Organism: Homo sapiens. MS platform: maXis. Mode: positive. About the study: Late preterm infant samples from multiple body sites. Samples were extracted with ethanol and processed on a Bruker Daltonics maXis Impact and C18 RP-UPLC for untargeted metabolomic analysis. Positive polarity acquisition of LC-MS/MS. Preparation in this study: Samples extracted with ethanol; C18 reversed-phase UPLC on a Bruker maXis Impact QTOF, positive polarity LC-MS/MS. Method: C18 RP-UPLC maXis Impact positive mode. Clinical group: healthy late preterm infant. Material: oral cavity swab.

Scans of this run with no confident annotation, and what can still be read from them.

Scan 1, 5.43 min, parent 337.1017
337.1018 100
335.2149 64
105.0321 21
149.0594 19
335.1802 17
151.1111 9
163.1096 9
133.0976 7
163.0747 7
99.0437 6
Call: Best ion formula, uncertain: C18H18NaO5+. This scan alone may not settle the call.

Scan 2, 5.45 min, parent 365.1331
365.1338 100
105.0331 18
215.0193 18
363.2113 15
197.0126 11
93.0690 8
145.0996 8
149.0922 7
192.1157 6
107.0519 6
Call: Best ion formula, uncertain: C20H22NaO5+. This scan alone may not settle the call.

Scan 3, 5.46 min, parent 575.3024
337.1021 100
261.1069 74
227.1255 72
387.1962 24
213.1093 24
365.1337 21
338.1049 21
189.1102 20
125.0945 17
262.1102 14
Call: Best ion formula, uncertain: C28H47O12+. This scan alone may not settle the call. Much of the strong signal is not assigned to this ion.
